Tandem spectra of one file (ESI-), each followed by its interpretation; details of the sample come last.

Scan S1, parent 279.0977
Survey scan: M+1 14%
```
(71.0124) 28
(71.0236) 96
(72.0076) 3
(88.0389) 51
(91.0538) 2
(96.0074) 3
(99.0548) 13
(115.0022) 72
(126.0416) 3
(132.0286) 8
(146.0597) 27 [C9H8NO-]
(147.0438) 13 [C9H7O2-]
(163.0863) 100 [C9H11N2O-]
(164.0703) 76 [C9H10NO2-]
(174.0911) 3
(217.0977) 4 [C12H13N2O2- loss of CH2O3]
(235.1079) 55 [C12H15N2O3- loss of CO2]
(279.0974) 13 [C13H15N2O5- precursor]
```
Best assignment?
Likely H-phe-asp-oh, NC(Cc1ccccc1)C(=O)NC(CC(=O)O)C(=O)O or a close isomer (C13H16N2O5, [M-H]-). Class: Carboxylic acids and derivatives. Elutes at 5.9 min. Collision energy 35.
Structure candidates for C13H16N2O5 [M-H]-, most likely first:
- H-phe-asp-oh, NC(Cc1ccccc1)C(=O)NC(CC(=O)O)C(=O)O: 0.74
- none of these: 0.26

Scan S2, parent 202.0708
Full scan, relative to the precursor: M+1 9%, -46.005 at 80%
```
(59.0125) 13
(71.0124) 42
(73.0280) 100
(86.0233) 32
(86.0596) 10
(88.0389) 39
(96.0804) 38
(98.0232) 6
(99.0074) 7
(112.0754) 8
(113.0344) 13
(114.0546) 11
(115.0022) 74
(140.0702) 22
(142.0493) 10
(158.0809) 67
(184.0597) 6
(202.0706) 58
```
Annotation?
Tentative composition C8H12NO5-. The call may need more than this one scan. Elutes at 6.0 min. Collision energy 35.

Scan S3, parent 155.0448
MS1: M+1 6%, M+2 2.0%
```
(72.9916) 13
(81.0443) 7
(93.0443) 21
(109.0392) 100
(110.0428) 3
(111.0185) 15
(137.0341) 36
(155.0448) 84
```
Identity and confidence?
Mass differences fit H2O to 137.0341, CH2O2 to 109.0392. Elutes at 5.4 min. Collision energy 35.

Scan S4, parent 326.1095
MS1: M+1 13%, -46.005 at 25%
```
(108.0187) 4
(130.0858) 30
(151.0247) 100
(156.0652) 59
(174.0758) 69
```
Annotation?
No confident match or formula. Elutes at 5.9 min. Collision energy 35.

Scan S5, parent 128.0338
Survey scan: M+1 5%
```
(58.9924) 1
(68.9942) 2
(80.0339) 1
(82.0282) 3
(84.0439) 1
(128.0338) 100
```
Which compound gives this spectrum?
Mass differences fit CO2 to 84.0439, CH2O2 to 82.0282. Elutes at 6.1 min. Collision energy 35.

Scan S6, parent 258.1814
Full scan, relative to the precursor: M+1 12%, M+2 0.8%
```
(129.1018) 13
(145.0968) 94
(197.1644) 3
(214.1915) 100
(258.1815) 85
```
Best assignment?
Likely formula C12H25N3O3 ([M-H]-, ion C12H24N3O3-). Elutes at 5.8 min. Collision energy 35.

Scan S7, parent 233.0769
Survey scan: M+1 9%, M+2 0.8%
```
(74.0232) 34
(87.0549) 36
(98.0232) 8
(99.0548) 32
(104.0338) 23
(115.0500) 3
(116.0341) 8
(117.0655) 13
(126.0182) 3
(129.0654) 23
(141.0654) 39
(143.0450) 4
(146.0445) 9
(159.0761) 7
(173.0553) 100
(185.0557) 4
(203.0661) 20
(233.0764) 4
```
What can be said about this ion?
Tentative composition C8H13N2O6-. Another ion of the same compound would help confirm this. Elutes at 5.6 min. Collision energy 35.

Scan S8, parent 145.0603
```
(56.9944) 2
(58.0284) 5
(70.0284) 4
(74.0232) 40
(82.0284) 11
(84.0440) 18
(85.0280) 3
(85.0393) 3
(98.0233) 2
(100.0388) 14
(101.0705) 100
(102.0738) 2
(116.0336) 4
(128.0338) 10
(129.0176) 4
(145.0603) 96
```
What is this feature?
Mass differences fit NH3 to 128.0338, CO2 to 101.0705, CH3NO to 100.0388. Elutes at 5.7 min. Collision energy 35.

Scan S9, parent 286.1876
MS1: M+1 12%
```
(58.0396) 2
(129.1018) 11
(131.0811) 24
(156.0761) 2
(173.1029) 17 [C6H13N4O2-]
(200.1755) 69 [C10H22N3O- loss of C2H2N2O2]
(225.1713) 4
(226.1551) 5 [C11H20N3O2- loss of CH4N2O]
(244.1657) 100 [C11H22N3O3- loss of CH2N2]
(269.1613) 7 [C12H21N4O3- loss of NH3]
(286.1877) 29 [C12H24N5O3- precursor]
```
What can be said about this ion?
Tentatively isoleucylarginine, CCC(C)C(N)C(=O)NC(CCCN=C(N)N)C(=O)O or a related isomer (C12H25N5O3, [M-H]-). Class: Carboxylic acids and derivatives. Elutes at 5.8 min. Collision energy 35.
Structure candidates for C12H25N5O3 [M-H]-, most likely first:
- LR dipeptide, CC(C)CC(N)C(=O)NC(CCCN=C(N)N)C(=O)O: 0.09
- isoleucylarginine, CCC(C)C(N)C(=O)NC(CCCN=C(N)N)C(=O)O: 0.06
- none of these: 0.85

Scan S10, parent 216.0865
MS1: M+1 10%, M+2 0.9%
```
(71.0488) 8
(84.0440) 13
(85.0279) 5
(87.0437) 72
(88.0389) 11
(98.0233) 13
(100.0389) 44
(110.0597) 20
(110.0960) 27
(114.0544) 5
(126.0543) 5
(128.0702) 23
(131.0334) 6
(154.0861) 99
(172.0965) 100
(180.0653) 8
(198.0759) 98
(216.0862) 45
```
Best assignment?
Mass differences fit H2O to 198.0759, CO2 to 172.0965, C5H7NO3 to 87.0437, C5H8O4 to 84.0440. Formula candidates: C9H14NO5- (36% of fragment height). If right, neutral C9H15NO5, [M-H]-. Under C9H14NO5-: fragment formulas: 198.0759 C9H12NO4-, 180.0653 C9H10NO3-, 172.0965 C8H14NO3-, 154.0861 C8H12NO2-. Elutes at 5.7 min. Collision energy 35.

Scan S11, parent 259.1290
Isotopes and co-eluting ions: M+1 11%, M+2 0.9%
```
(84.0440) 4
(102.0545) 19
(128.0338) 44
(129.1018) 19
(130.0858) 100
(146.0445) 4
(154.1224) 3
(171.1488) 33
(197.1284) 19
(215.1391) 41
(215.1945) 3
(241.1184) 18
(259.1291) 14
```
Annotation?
Tentative composition C11H19N2O5-. The call may need more than this one scan. Elutes at 6.0 min. Collision energy 35.

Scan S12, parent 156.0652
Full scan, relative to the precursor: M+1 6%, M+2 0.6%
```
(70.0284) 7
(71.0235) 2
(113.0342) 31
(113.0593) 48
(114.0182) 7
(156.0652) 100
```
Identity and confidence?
Composition C7H10NO3-; not identified further. Another ion of the same compound would help confirm this. Elutes at 5.8 min. Collision energy 35.

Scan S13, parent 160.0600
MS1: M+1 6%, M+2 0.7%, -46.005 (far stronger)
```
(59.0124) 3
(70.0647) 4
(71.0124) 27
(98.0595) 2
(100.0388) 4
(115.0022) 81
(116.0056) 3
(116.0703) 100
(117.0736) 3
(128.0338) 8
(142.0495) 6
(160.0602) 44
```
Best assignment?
Composition C6H10NO4-; not identified further. Elutes at 6.0 min. Collision energy 35.

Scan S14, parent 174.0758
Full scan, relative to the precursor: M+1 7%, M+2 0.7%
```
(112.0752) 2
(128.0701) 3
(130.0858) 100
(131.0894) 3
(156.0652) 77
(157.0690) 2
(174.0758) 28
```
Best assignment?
Mass differences fit H2O to 156.0652, CO2 to 130.0858. Elutes at 5.5 min. Collision energy 35.

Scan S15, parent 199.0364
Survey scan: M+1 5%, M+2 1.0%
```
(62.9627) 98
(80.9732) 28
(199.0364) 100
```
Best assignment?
Tentative composition C5H12O6P-. Elutes at 5.6 min. Collision energy 35.

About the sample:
Sample origin: Saccharomyces cerevisiae
Mass spectrometer: Thermo Q Exactive Orbitrap
Material: yeast cells
Genotype: wild type
Medium: yeast Synthetic Complete Medium
Extract: 80% methanol
Dataset: A pathogenic role for histone H3 copper reductase activity in a yeast model of Friedreich’s Ataxia
